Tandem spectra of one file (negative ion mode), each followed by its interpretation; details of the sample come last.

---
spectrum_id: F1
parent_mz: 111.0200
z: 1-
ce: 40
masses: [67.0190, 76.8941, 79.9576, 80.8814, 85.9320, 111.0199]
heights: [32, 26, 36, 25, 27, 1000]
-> Best ion formula, uncertain: C4H3N2O2-. RT = 252 s

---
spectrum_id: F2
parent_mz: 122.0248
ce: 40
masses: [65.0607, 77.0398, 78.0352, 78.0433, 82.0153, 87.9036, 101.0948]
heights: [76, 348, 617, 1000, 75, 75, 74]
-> Losses from the precursor: CO2 to 78.0352. Low-mass fragments fit 78.0352 C5H4N-. The spectrum may be mixed. RT = 248 s

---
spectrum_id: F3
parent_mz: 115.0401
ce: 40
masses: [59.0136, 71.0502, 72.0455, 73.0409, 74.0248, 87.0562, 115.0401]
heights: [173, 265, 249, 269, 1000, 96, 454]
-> Likely formula C5H8O3 ([M-H]-, ion C5H7O3-). RT = 233 s

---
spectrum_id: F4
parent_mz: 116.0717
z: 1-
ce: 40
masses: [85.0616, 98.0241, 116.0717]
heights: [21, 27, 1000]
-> Composition C5H10NO2-; not identified further. A better scan would help confirm this. RT = 248 s

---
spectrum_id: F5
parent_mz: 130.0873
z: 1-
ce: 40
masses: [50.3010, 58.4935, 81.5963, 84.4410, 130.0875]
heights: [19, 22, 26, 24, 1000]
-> Composition C6H12NO2-; not identified further. A better scan would help confirm this. RT = 235 s

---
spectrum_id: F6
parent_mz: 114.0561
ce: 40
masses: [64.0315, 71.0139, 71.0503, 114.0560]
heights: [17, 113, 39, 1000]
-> Likely formula C5H9NO2 ([M-H]-, ion C5H8NO2-). RT = 253 s.
Peaks:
- m/z 71.0139 C3H3O2- (loss of C2H5N)
- m/z 71.0503 C4H7O- (loss of HNCO)
- m/z 114.0560 precursor

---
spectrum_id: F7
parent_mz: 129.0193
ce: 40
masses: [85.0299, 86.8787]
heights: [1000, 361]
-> Likely formula C5H6O4 ([M-H]-, ion C5H5O4-). A better scan would help confirm this. The spectrum may be mixed. RT = 252 s.
Peaks:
- m/z 85.0299 C4H5O2- (loss of CO2)
Ranked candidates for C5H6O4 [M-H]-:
- Itaconic acid, C=C(CC(=O)O)C(=O)O (11%)
- something else (89%)

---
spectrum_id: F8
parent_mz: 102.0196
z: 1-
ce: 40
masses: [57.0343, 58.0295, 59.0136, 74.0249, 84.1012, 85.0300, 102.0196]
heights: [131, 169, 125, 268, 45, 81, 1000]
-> [M-H]- of C3H5NO3; best candidate, uncertain: N-formylglycine, O=CNCC(=O)O. Class: Carboxylic acids and derivatives. RT = 255 s.
Peaks:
- m/z 58.0295 C2H4NO- (loss of CO2)
- m/z 59.0136 C2H3O2- (loss of HNCO)
- m/z 74.0249 C2H4NO2- (loss of CO)
- m/z 102.0196 precursor
Ranked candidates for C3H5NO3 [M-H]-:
- N-formylglycine, O=CNCC(=O)O (69%)
- something else (31%)

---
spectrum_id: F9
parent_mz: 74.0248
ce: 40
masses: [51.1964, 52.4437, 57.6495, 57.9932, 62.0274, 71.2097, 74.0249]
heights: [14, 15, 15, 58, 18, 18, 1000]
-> Best ion formula, uncertain: C2H4NO2-. RT = 251 s

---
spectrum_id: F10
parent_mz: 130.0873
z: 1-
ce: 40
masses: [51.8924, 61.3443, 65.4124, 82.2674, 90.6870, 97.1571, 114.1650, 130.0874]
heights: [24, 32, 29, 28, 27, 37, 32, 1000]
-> Composition C6H12NO2-; not identified further. A better scan would help confirm this. RT = 246 s

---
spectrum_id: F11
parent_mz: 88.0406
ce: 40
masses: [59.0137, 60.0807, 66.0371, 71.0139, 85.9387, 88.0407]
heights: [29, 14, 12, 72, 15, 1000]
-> Likely formula C3H7NO2 ([M-H]-, ion C3H6NO2-). RT = 250 s.
Peaks:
- m/z 59.0137 C2H3O2- (loss of CH3N)
- m/z 71.0139 C3H3O2- (loss of NH3)
- m/z 88.0407 precursor
Ranked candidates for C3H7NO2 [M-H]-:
- beta-Alanine, NCCC(=O)O (41%)
- something else (59%)

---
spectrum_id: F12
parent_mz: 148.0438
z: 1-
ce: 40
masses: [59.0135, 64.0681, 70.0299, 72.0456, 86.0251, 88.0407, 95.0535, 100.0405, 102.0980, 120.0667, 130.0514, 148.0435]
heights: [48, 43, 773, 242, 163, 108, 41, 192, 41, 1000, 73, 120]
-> Composition C5H10NO2S-; not identified further. Class: Carboxylic acids and derivatives. RT = 250 s.
Peaks:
- m/z 59.0135 C2H3O2- (loss of C3H7NS)
- m/z 70.0299 C3H4NO- (loss of C2H6OS)
- m/z 72.0456 C3H6NO- (loss of C2H4OS)
- m/z 86.0251 C3H4NO2- (loss of C2H6S)
- m/z 88.0407 C3H6NO2- (loss of C2H4S)
- m/z 100.0405 C4H6NO2- (loss of CH4S)
- m/z 148.0435 precursor

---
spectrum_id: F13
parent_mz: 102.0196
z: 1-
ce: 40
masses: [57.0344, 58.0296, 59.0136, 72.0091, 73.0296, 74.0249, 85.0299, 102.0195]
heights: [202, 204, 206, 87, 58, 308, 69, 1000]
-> [M-H]- of C3H5NO3; best candidate, uncertain: N-formylglycine, O=CNCC(=O)O. Class: Carboxylic acids and derivatives. RT = 231 s.
Peaks:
- m/z 58.0296 C2H4NO- (loss of CO2)
- m/z 59.0136 C2H3O2- (loss of HNCO)
- m/z 72.0091 C2H2NO2- (loss of CH2O)
- m/z 74.0249 C2H4NO2- (loss of CO)
- m/z 102.0195 precursor
Ranked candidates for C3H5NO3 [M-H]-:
- N-formylglycine, O=CNCC(=O)O (70%)
- something else (30%)

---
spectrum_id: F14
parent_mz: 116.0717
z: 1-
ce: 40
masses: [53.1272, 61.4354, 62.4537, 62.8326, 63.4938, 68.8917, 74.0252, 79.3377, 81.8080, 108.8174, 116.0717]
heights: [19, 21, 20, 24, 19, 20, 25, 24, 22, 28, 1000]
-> Composition C5H10NO2-; not identified further. A better scan would help confirm this. RT = 236 s

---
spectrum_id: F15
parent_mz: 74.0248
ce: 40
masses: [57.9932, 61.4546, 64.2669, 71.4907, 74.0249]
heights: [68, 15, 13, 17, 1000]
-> [M-H]- of C2H5NO2; best candidate, uncertain: Acetohydroxamic acid, CC(=O)NO. Class: Carboxylic acids and derivatives. A better scan would help confirm this. RT = 240 s.
Peaks:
- m/z 57.9932 CNO2- (loss of CH4)
- m/z 74.0249 precursor
Ranked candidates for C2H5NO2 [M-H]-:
- Acetohydroxamic acid, CC(=O)NO (69%)
- something else (31%)

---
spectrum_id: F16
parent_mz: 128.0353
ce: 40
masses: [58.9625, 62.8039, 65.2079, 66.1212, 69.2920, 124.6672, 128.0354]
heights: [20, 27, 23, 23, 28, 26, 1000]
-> Composition C5H6NO3-; not identified further. A better scan would help confirm this. RT = 248 s

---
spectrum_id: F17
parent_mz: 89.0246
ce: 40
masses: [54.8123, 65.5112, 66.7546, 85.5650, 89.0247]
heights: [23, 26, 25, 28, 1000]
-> Best ion formula, uncertain: C3H5O3-. A better scan would help confirm this. RT = 246 s

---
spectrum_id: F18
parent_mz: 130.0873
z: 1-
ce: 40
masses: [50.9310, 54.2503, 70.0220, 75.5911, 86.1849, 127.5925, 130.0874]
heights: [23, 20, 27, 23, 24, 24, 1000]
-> Composition C6H12NO2-; not identified further. A better scan would help confirm this. RT = 258 s

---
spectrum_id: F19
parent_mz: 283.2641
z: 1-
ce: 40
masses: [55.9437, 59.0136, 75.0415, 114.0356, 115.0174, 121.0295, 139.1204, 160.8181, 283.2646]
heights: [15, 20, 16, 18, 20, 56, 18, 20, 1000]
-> Likely formula C18H36O2 ([M-H]-, ion C18H35O2-). RT = 242 s

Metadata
Species: Mus musculus
Mass spectrometer: Thermo Q Exactive Orbitrap
This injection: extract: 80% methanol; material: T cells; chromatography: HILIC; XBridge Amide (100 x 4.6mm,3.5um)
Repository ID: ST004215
